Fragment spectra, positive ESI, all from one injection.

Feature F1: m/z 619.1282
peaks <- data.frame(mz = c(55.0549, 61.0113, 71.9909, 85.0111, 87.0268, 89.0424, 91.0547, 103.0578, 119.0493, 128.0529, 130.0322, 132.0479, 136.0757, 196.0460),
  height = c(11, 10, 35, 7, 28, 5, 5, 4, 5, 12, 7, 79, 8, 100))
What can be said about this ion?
Fragments with one fitting formula: 91.0547 C7H7+, 55.0549 C4H7+. Observed at 5.3 min.

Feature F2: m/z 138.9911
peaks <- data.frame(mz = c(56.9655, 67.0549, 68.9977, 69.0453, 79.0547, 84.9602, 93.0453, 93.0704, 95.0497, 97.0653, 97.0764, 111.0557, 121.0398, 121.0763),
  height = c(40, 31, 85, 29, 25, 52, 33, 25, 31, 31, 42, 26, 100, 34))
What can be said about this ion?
Neutral losses: 3 H2O to 84.9602. Observed at 5.1 min.

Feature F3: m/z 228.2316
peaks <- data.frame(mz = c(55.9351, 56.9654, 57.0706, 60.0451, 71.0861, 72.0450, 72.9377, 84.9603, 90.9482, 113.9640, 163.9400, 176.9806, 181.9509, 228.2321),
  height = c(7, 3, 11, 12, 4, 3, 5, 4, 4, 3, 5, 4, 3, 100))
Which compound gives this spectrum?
Tentative composition C14H30NO+. Observed at 5.2 min.

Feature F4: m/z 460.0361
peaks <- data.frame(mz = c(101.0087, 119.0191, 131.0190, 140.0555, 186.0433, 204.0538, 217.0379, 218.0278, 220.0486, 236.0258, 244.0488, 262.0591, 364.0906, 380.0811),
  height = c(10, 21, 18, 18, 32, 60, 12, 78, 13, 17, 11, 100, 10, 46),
  ion = c(NA, NA, NA, "C3H10NO5+", "C4H12NO5S+", NA, "C5H13O7S+", NA, NA, NA, "C6H14NO7S+", "C6H16NO8S+", NA, "C12H23NNaO7S2+ loss of SO3"))
Annotation?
Likely Glucoraphanin, C[S+]([O-])CCCCC(=NOS(=O)(=O)O)SC1OC(CO)C(O)C(O)C1O or a close isomer (C12H23NO10S3, [M+Na]+). Estimated probability 0.75. Observed at 5.2 min.
Possible structures for C12H23NO10S3 [M+Na]+ (probability): Glucoraphanin, C[S+]([O-])CCCCC(=NOS(=O)(=O)O)SC1OC(CO)C(O)C(O)C1O: 0.26; something else: 0.74

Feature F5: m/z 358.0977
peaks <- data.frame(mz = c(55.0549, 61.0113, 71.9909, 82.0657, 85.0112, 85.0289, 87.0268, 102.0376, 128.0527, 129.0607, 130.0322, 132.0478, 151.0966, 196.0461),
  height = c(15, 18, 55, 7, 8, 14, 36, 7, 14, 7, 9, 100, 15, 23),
  ion = c("C4H7+", "C2H5S+", "C2H2NS+", "C5H8N+", "C4H5S+", "C4H5O2+", "C4H7S+", "C4H8NS+", "C6H10NS+", NA, "C5H8NOS+", "C5H10NOS+", "C6H15O4+", NA))
Identity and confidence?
[M+H]+ of C12H23NO7S2; a weak lead is CS(=O)CCCCC(=NO)SC1OC(CO)C(O)C(O)C1O or something close to it. Estimated probability 0.55. Observed at 5.3 min.
Possible structures for C12H23NO7S2 [M+H]+ (probability): CS(=O)CCCCC(=NO)SC1OC(CO)C(O)C(O)C1O: 0.41; something else: 0.59

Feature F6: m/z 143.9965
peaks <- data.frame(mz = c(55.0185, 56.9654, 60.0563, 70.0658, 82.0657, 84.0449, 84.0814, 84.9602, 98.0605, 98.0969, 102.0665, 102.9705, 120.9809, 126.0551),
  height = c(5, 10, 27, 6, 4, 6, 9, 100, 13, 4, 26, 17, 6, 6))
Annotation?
Unassigned. Observed at 5.3 min.

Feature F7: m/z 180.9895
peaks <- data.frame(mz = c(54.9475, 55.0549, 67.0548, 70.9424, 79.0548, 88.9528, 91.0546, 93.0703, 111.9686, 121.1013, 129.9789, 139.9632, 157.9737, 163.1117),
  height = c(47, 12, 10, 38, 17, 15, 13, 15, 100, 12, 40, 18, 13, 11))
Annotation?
Reads as inorganic or metal-containing ion. A better scan would help confirm this. Estimated probability 0.78. Observed at 5.2 min.

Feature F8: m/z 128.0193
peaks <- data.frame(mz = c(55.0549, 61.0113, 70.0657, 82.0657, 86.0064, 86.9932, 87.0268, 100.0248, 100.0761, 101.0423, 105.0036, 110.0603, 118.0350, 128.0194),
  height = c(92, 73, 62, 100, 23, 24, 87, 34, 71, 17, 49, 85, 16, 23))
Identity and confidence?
Neutral losses: CO to 100.0248. Observed at 5.2 min.

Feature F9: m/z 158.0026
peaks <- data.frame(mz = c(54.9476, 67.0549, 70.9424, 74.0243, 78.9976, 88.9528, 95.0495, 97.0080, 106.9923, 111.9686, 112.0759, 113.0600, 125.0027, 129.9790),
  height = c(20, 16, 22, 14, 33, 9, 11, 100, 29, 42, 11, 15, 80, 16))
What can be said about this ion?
Not annotated. Observed at 5.2 min.

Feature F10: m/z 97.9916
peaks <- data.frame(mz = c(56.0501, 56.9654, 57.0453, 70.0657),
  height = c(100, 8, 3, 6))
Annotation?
No confident match or formula. Observed at 5.2 min.

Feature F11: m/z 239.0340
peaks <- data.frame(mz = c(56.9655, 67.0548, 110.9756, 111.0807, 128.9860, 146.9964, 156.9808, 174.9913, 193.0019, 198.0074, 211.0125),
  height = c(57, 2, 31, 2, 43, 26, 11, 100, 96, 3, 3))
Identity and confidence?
Reads as calcium adduct ion (CaC8H11N2O4+). Estimated probability 0.84. Observed at 5.3 min.

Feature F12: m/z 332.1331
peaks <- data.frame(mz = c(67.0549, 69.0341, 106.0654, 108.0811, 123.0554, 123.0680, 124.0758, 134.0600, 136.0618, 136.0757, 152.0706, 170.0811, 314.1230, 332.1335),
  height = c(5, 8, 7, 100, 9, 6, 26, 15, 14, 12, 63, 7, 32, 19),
  ion = c("C5H7+", "C4H5O+", "C7H8N+", "C7H10N+", NA, NA, "C7H10NO+", "C8H8NO+", "C4H10NO4+", "C8H10NO+", "C8H10NO2+", "C8H12NO3+", NA, "C14H22NO8+ precursor"))
What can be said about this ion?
[M+H]+ of C14H21NO8; a weak lead is Pyridoxine + O-Hex, Cc1ncc(COC2OC(CO)C(O)C(O)C2O)c(CO)c1O or something close to it. Estimated probability 0.67. Observed at 5.2 min.
Possible structures for C14H21NO8 [M+H]+ (probability): Pyridoxine + O-Hex, Cc1ncc(COC2OC(CO)C(O)C(O)C2O)c(CO)c1O: 0.12; Cc1ncc(COCC2OC(O)C(O)C(O)C2O)c(CO)c1O: 0.06; Cc1ncc(COC2(CO)OC(CO)C(O)C2O)c(CO)c1O: 0.04; something else: 0.78

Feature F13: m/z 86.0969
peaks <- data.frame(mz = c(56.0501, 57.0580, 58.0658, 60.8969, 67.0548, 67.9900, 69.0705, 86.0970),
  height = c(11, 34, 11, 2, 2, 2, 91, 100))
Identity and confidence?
Neutral losses: NH3 to 69.0705, C2H4 to 58.0658. Fragments with one fitting formula: 69.0705 C5H9+, 58.0658 C3H8N+, 56.0501 C3H6N+. Observed at 5.3 min.

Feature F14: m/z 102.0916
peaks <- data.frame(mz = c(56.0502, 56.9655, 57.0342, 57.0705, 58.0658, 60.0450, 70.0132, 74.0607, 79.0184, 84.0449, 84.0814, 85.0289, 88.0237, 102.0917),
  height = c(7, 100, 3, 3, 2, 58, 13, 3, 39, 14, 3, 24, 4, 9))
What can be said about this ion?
Tentative composition C5H12NO+. Another ion of the same compound would help confirm this. Much of the strong signal is not assigned to this ion. Observed at 5.3 min.

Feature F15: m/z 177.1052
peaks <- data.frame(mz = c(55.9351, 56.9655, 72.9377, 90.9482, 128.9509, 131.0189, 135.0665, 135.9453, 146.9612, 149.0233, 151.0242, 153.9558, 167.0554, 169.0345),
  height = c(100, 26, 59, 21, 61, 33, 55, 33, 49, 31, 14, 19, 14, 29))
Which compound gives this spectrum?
Tentative composition C7H17N2OS+. Another ion of the same compound would help confirm this. Much of the strong signal is not assigned to this ion. Observed at 5.3 min.

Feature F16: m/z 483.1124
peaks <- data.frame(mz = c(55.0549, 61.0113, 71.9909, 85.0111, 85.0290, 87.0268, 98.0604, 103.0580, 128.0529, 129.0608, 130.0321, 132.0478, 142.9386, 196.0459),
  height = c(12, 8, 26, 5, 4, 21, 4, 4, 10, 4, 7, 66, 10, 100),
  ion = c("C4H7+", "C2H5S+", "C2H2NS+", "C4H5S+", NA, "C4H7S+", "C5H8NO+", NA, "C6H10NS+", NA, "C5H8NOS+", "C5H10NOS+", NA, NA))
What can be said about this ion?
[M+NH4]+ of C14H27NO10S3; a weak lead is (Methylsulfinyl)hexyl glucosinolate, C[S+]([O-])CCCCCCC(=NOS(=O)(=O)O)SC1OC(CO)C(O)C(O)C1O or something close to it. Estimated probability 0.54. Observed at 5.2 min.
Possible structures for C14H27NO10S3 [M+NH4]+ (probability): (Methylsulfinyl)hexyl glucosinolate, C[S+]([O-])CCCCCCC(=NOS(=O)(=O)O)SC1OC(CO)C(O)C(O)C1O: 0.15; something else: 0.85

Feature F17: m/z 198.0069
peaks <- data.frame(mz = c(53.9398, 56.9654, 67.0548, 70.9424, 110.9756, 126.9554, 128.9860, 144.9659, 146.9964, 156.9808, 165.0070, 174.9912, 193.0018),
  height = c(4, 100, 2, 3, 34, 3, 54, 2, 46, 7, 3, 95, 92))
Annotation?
Reads as calcium adduct ion (CaC6H8NO4+). Estimated probability 0.94. Observed at 5.3 min.

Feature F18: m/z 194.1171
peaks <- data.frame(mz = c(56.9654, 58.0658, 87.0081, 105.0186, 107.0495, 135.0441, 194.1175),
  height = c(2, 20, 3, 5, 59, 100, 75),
  ion = c(NA, "C3H8N+", NA, NA, "C7H7O+ loss of C4H9NO", "C8H7O2+ loss of C3H9N", "C11H16NO2+ precursor"))
What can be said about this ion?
[M]+ of C11H16NO2; a weak lead is (4-carboxyphenyl)methyl-trimethylazanium, C[N+](C)(C)Cc1ccc(C(=O)O)cc1 or something close to it. Estimated probability 0.52. Observed at 5.3 min.
Possible structures for C11H16NO2 [M]+ (probability): (4-carboxyphenyl)methyl-trimethylazanium, C[N+](C)(C)Cc1ccc(C(=O)O)cc1: 0.34; (3-carboxyphenyl)methyl-trimethylazanium, C[N+](C)(C)Cc1cccc(C(=O)O)c1: 0.06; something else: 0.60

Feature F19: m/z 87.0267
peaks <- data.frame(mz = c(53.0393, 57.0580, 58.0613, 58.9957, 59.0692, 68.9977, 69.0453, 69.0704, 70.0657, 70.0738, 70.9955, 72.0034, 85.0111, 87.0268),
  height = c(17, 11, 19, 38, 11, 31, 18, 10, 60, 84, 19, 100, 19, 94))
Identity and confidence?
Neutral losses: C2H4 to 58.9957, H2S to 53.0393. Fragments with one fitting formula: 53.0393 C4H5+. Observed at 5.2 min.

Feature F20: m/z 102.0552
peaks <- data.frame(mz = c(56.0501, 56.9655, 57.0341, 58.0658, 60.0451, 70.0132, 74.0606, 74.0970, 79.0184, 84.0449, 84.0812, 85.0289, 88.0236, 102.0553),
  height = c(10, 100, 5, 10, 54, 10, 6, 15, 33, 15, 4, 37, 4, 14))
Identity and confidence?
Tentative composition C4H8NO2+. Possibly formed in the source. Observed at 5.2 min.

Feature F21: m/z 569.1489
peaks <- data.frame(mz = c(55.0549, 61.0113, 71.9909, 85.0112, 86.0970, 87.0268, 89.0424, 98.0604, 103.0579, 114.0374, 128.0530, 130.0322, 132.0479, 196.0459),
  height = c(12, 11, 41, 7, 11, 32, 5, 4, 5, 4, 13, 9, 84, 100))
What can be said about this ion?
Fragments with one fitting formula: 86.0970 C5H12N+, 55.0549 C4H7+. Observed at 5.3 min.

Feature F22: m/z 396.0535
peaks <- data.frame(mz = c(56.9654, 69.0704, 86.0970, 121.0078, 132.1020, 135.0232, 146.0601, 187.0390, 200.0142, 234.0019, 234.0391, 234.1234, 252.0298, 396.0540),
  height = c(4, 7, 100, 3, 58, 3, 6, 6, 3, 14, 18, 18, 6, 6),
  ion = c(NA, "C5H9+", "C5H12N+", NA, "C6H14NO2+", NA, "C9H8NO+", "C11H7O3+", NA, NA, NA, NA, NA, "C12H23KNO7S2+ precursor"))
What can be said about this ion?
Ion C12H23KNO7S2+, likely [M+K]+ of C12H23NO7S2; structure open. Another ion of the same compound would help confirm this. Estimated probability 0.90. Observed at 5.3 min.

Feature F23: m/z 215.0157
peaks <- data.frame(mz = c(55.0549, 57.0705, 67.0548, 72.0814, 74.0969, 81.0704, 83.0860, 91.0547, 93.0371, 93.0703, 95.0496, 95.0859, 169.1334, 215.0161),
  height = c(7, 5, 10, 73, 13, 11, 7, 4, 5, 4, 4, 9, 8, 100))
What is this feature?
Composition C6H8NaO7+; not identified further. Another ion of the same compound would help confirm this. Observed at 5.2 min.

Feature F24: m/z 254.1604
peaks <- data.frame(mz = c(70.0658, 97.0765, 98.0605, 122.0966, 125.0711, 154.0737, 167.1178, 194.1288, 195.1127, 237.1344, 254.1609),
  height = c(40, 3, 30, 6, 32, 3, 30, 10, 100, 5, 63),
  ion = c("C4H8N+", NA, "C5H8NO+", "C8H12N+", "C6H9N2O+", NA, "C9H15N2O+ loss of C2H5N3O", "C10H16N3O+ loss of CH4N2O", "C10H15N2O2+ loss of CH5N3", "C11H17N4O2+ loss of NH3", "C11H20N5O2+ precursor"))
Which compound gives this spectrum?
[M+H]+ of C11H19N5O2; a weak lead is Verpacamide A, NC(N)=NCCCC1NC(=O)C2CCCN2C1=O or something close to it. Class: Carboxylic acids and derivatives. Estimated probability 0.51. Observed at 5.3 min.
Possible structures for C11H19N5O2 [M+H]+ (probability): Verpacamide A, NC(N)=NCCCC1NC(=O)C2CCCN2C1=O: 0.39; something else: 0.61

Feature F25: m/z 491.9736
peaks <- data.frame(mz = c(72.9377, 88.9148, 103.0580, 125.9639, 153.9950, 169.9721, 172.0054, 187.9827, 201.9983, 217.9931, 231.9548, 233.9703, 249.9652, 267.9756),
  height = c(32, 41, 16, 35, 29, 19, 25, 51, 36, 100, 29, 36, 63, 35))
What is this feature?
Reads as inorganic or metal-containing ion. Estimated probability 0.80. Observed at 5.2 min.

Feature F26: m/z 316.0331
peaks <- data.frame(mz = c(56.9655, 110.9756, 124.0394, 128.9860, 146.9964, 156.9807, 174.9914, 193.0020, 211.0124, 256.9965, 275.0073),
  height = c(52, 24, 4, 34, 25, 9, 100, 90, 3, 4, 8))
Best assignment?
Reads as calcium adduct ion (CaC10H14NO8+). Estimated probability 0.78. Observed at 5.3 min.

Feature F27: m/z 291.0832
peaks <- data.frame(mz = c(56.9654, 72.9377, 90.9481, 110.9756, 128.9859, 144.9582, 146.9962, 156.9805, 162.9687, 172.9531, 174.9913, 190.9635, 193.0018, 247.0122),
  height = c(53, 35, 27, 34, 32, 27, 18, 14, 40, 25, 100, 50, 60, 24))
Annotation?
Reads as calcium adduct ion (CaC7H20N2O6Na+). Estimated probability 0.57. Observed at 5.3 min.

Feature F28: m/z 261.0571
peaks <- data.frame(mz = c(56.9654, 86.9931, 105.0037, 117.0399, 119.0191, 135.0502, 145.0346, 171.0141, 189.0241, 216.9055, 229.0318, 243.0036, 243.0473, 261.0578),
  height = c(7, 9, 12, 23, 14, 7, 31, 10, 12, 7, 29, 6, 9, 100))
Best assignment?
Ion C8H14NaO8+, likely [M+Na]+ of C8H14O8; structure open. Observed at 5.2 min.

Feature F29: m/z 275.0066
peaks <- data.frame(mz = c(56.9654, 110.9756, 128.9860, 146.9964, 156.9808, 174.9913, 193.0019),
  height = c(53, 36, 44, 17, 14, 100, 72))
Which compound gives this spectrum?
Reads as metal adduct ion. Estimated probability 0.89. Observed at 5.3 min.

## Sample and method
Source: Arabidopsis thaliana
Acquired on: Q Exactive
Sample: extract: methanol-water (1:1); method: C18 reverse phase, positive ESI, Q Exactive; material: leaves; genotype: wild type (Col); time: 0 h after wounding; setting: ambient light; treatment: wounding
Dataset: Athaliana WT mutant 0-6h positive mode
Repository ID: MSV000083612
